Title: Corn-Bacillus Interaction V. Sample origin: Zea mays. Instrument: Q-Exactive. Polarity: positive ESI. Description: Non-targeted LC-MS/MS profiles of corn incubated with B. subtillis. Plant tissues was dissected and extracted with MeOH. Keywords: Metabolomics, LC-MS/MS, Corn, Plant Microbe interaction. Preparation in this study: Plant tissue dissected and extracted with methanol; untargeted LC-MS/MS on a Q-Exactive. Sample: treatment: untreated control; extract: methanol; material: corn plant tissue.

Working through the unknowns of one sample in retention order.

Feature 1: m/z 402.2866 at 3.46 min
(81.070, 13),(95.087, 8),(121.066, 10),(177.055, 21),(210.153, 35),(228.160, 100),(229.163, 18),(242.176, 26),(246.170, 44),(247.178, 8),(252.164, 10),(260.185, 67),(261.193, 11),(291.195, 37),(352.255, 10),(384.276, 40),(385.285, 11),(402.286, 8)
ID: Losses from the precursor: H2O to 384.276. Candidate ion formulas, none certain: C21H40NO6+ 0.82. The first would be C21H39NO6 as [M+H]+. Under C21H40NO6+: fragment formulas: 384.276 C21H38NO5+, 291.195 C18H27O3+, 260.185 C13H26NO4+, 246.170 C12H24NO4+, 242.176 C13H24NO3+, 228.160 C12H22NO3+, 177.055 C10H9O3+, 95.087 C7H11+, 81.070 C6H9+. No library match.

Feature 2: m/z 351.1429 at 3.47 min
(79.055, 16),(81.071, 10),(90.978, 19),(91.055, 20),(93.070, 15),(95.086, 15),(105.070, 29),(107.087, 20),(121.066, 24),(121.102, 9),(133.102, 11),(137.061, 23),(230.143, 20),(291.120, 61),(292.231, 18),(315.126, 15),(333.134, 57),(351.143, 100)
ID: Tentative composition C18H23O7+.

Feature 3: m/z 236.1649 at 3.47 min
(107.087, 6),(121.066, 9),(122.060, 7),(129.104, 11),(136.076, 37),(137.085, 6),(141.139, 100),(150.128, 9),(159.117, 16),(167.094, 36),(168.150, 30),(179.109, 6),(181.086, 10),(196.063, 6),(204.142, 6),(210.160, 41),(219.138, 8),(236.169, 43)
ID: Tentative composition C14H22NO2+.

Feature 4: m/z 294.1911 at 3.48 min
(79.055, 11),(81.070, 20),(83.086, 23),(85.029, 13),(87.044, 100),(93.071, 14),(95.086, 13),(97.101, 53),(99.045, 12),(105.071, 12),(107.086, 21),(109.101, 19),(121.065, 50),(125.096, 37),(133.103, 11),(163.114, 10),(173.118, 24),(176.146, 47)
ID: Tentative composition C13H28NO6+.
Annotated peaks: m/z 173.118 C9H17O3+ loss of C4H11NO3; m/z 125.096 C8H13O+ loss of C5H15NO5; m/z 121.065 C8H9O+ loss of C5H19NO5; m/z 109.101 C8H13+ loss of C5H15NO6; m/z 107.086 C8H11+ loss of C5H17NO6; m/z 99.045 C5H7O2+ loss of C8H21NO4; m/z 97.101 C7H13+ loss of C6H15NO6; m/z 95.086 C7H11+ loss of C6H17NO6; m/z 93.071 C7H9+; m/z 87.044 C4H7O2+; m/z 85.029 C4H5O2+; m/z 83.086 C6H11+; m/z 81.070 C6H9+; m/z 79.055 C6H7+

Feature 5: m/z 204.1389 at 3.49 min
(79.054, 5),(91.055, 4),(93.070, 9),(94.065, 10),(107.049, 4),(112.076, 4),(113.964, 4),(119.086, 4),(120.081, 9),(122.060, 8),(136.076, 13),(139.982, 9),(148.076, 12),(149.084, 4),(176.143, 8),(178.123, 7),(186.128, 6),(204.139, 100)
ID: Tentative composition C13H18NO+. The call may need more than this one scan.
Annotated peaks: m/z 204.139 C13H18NO+ (precursor); m/z 186.128 C13H16N+ loss of H2O; m/z 178.123 C11H16NO+ loss of C2H2; m/z 176.143 C12H18N+ loss of CO; m/z 149.084 C9H11NO+•; m/z 148.076 C9H10NO+ loss of C4H8; m/z 136.076 C8H10NO+ loss of C5H8; m/z 122.060 C7H8NO+ loss of C6H10; m/z 120.081 C8H10N+ loss of C5H8O; m/z 119.086 C9H11+ loss of C4H7NO; m/z 112.076 C6H10NO+ loss of C7H8; m/z 107.049 C7H7O+ loss of C6H11N; m/z 94.065 C6H8N+ loss of C7H10O; m/z 93.070 C7H9+ loss of C6H9NO; m/z 91.055 C7H7+ loss of C6H11NO; m/z 79.054 C6H7+ loss of C7H11NO

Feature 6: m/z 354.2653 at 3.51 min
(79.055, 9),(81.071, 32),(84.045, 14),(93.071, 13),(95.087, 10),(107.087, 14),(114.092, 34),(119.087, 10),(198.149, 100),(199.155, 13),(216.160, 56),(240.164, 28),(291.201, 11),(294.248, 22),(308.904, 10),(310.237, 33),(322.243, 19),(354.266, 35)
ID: Likely formula C20H35NO4 ([M+H]+, ion C20H36NO4+). This scan alone may not settle the call.
Annotated peaks: m/z 354.266 C20H36NO4+ (precursor); m/z 310.237 C18H32NO3+ loss of C2H4O; m/z 216.160 C11H22NO3+ loss of C9H14O; m/z 198.149 C11H20NO2+ loss of C9H16O2; m/z 114.092 C6H12NO+; m/z 95.087 C7H11+; m/z 84.045 C4H6NO+; m/z 81.071 C6H9+; m/z 79.055 C6H7+

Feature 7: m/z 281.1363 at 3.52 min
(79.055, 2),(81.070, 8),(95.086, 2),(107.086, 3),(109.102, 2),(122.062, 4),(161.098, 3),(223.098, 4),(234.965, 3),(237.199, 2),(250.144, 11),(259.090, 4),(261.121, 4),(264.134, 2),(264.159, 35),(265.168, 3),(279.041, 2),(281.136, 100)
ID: Composition C13H22NaO5+; not identified further. This scan alone may not settle the call.

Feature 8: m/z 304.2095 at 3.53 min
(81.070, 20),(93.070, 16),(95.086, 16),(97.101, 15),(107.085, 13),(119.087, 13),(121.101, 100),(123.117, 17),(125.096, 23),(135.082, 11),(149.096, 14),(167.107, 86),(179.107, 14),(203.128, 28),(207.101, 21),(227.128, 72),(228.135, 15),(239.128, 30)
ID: Small ions: 123.117 C9H15+, 121.101 C9H13+, 107.085 C8H11+, 97.101 C7H13+, 95.086 C7H11+, 93.070 C7H9+, 81.070 C6H9+. No formula scored well. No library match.

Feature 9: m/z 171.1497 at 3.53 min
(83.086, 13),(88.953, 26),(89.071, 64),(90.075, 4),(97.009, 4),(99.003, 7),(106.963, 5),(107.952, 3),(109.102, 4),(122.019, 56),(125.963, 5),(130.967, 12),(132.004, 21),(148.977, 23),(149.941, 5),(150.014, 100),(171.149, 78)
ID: Tentative composition C9H19N2O+. The call may need more than this one scan. Much of the strong signal is not assigned to this ion.

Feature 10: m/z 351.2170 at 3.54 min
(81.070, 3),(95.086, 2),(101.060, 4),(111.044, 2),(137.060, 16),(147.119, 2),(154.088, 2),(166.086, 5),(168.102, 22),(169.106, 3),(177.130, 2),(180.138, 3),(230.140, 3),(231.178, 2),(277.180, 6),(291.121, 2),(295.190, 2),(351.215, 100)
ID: Tentative composition C20H31O5+. This scan alone may not settle the call.

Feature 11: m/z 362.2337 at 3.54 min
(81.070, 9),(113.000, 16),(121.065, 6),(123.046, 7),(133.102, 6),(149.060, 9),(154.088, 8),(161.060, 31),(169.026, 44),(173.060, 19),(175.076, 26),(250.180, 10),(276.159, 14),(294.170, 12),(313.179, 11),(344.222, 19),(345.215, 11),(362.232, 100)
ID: Tentative composition C21H32NO4+.
Annotated peaks: m/z 362.232 C21H32NO4+ (precursor); m/z 344.222 C21H30NO3+ loss of H2O; m/z 313.179 C20H25O3+ loss of CH7NO; m/z 294.170 C16H24NO4+ loss of C5H8; m/z 276.159 C16H22NO3+ loss of C5H10O; m/z 250.180 C15H24NO2+ loss of C6H8O2; m/z 175.076 C11H11O2+ loss of C10H21NO2; m/z 173.060 C11H9O2+ loss of C10H23NO2; m/z 161.060 C10H9O2+; m/z 149.060 C9H9O2+; m/z 133.102 C10H13+; m/z 121.065 C8H9O+; m/z 81.070 C6H9+

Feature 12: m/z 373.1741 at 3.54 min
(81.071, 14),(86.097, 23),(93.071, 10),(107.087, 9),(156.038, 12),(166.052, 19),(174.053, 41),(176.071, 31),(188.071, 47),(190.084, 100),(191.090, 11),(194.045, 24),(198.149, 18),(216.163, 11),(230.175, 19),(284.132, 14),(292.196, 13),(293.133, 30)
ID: Small ions: 93.071 C7H9+, 86.097 C5H12N+, 81.071 C6H9+. Commonly read as 86.097 (leucine or isoleucine immonium), though other structures fit. No formula scored well. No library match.

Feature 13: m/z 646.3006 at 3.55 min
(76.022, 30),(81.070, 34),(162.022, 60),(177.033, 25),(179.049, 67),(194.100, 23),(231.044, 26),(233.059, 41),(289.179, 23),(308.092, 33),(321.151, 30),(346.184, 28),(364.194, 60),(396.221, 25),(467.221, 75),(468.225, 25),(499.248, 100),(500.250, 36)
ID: Small ions: 81.070 C6H9+. No formula scored well. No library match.

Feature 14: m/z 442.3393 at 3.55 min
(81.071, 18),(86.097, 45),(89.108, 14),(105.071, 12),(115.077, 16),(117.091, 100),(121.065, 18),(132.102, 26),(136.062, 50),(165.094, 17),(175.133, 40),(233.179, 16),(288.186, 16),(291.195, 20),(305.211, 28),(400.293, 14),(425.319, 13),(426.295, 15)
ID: Tentative composition C21H48NO8+. This ion alone may not settle the call.
Annotated peaks: m/z 233.179 C15H23NO+•; m/z 175.133 C9H19O3+; m/z 121.065 C8H9O+; m/z 117.091 C6H13O2+; m/z 81.071 C6H9+

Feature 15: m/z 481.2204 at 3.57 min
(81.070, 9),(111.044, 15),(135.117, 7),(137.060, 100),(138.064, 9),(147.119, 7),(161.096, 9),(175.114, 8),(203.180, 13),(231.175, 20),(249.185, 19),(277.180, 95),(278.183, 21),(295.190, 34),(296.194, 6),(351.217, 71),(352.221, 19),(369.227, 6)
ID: Small ions: 135.117 C10H15+, 81.070 C6H9+. No formula scored well. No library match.

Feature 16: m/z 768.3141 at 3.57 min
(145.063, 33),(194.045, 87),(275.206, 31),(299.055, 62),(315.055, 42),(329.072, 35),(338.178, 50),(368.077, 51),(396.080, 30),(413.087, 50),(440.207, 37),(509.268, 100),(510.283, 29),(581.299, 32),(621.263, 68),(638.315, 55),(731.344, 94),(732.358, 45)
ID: No formula scored well. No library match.

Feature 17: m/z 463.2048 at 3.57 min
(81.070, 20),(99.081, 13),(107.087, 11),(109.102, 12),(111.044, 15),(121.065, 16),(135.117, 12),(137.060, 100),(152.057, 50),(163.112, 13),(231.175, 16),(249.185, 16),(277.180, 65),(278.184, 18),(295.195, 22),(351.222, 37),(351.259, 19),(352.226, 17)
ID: Small ions: 135.117 C10H15+, 81.070 C6H9+. No formula scored well. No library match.

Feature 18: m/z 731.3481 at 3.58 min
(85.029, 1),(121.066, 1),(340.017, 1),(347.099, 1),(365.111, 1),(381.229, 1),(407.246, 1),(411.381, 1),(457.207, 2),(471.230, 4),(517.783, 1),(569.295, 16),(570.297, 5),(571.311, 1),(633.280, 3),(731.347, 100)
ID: Tentative composition C33H56NaO16+. This ion alone may not settle the call.
Annotated peaks: m/z 731.347 C33H56NaO16+ (precursor); m/z 569.295 C27H46NaO11+ loss of C6H10O5; m/z 411.381 C26H51O3+; m/z 381.229 C21H33O6+; m/z 347.099 C14H19O10+; m/z 85.029 C4H5O2+

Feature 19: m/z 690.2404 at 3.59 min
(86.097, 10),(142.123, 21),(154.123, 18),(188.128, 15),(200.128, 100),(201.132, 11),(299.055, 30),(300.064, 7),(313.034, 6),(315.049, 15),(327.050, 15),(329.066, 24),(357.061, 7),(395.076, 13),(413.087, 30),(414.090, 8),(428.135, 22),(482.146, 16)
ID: Small ions: 86.097 C5H12N+. Candidate ion formulas, none certain: C33H40NO15+ 0.28. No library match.

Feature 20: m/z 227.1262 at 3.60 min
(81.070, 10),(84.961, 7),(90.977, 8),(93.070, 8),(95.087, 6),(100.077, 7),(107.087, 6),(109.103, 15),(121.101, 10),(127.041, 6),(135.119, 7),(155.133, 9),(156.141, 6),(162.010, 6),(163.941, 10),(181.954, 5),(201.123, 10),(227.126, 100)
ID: Small ions: 121.101 C9H13+, 93.070 C7H9+, 81.070 C6H9+. No formula scored well. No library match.

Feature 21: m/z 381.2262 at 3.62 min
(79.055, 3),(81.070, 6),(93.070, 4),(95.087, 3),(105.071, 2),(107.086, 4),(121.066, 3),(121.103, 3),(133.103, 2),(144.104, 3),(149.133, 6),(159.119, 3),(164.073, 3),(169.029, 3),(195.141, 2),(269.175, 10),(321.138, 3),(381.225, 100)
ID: Tentative composition C21H33O6+. This scan alone may not settle the call.
Annotated peaks: m/z 381.225 C21H33O6+ (precursor); m/z 269.175 C15H25O4+ loss of C6H8O2; m/z 149.133 C11H17+; m/z 107.086 C8H11+; m/z 95.087 C7H11+; m/z 93.070 C7H9+; m/z 81.070 C6H9+; m/z 79.055 C6H7+

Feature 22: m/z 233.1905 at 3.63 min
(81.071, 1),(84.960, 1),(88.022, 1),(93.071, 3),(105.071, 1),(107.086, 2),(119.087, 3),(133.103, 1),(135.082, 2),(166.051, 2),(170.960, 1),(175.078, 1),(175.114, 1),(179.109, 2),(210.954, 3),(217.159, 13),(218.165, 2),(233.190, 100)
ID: Tentative composition C16H25O+.
Annotated peaks: m/z 233.190 C16H25O+ (precursor); m/z 218.165 C15H22O+•; m/z 217.159 C15H21O+ loss of CH4; m/z 107.086 C8H11+ loss of C8H14O; m/z 105.071 C8H9+ loss of C8H16O; m/z 93.071 C7H9+ loss of C9H16O; m/z 81.071 C6H9+ loss of C10H16O

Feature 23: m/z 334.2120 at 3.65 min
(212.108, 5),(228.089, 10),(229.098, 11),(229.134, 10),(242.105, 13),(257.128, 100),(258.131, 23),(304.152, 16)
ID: Tentative composition C18H28N3O3+.
Annotated peaks: m/z 257.128 C15H17N2O2+ loss of C3H11NO; m/z 229.134 C14H17N2O+ loss of C4H11NO2

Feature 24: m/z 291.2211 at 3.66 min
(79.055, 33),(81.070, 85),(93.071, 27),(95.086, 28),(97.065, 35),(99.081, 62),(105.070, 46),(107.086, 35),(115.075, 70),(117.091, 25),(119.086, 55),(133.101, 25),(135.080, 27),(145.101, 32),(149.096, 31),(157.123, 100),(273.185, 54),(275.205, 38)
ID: Small ions: 81.070 C6H9+, 79.055 C6H7+. No formula scored well. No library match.

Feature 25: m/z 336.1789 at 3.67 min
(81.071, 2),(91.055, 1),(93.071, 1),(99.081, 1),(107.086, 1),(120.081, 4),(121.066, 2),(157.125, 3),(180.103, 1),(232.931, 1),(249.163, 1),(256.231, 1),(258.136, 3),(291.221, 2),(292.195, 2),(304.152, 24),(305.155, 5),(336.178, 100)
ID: Losses from the precursor: CH4O to 304.152. Small ions: 120.081 C8H10N+, 81.071 C6H9+. Commonly read as 120.081 (phenylalanine immonium), though other structures fit. No formula scored well. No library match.
